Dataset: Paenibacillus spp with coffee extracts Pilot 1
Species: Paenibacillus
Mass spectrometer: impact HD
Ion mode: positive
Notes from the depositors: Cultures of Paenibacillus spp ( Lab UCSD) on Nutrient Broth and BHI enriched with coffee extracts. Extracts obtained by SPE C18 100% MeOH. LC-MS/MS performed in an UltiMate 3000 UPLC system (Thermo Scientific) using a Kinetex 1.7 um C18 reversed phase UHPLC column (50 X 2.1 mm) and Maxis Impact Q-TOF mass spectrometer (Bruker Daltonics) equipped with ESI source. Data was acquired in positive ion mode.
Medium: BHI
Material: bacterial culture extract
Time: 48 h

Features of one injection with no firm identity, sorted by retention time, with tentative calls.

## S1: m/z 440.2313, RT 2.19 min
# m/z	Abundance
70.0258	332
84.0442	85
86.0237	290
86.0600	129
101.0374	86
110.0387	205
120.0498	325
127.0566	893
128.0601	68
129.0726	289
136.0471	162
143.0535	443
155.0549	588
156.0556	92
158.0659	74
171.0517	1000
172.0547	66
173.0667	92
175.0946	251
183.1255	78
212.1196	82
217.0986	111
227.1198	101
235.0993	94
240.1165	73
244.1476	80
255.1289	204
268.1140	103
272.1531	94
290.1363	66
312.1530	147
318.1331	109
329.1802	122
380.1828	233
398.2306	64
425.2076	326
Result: By mass alone: 86.0600 C4H8NO+, 86.0237 C3H4NO2+, 84.0442 C4H6NO+. Formula: undetermined. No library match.

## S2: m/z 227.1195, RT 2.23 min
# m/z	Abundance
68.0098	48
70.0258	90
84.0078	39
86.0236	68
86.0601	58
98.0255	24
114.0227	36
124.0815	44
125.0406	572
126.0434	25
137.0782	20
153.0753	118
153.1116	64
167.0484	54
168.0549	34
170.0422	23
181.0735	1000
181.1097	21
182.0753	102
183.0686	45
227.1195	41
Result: By mass alone: 86.0601 C4H8NO+. Formula: undetermined. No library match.

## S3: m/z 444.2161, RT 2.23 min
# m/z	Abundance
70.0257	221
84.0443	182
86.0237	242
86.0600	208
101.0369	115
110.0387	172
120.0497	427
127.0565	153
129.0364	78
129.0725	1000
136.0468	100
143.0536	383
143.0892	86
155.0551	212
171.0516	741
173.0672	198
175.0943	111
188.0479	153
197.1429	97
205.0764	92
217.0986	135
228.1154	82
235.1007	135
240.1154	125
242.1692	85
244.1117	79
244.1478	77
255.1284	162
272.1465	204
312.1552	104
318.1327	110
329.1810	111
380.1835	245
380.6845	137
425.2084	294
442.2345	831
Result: By mass alone: 86.0600 C4H8NO+, 86.0237 C3H4NO2+, 84.0443 C4H6NO+. Formula: undetermined. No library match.
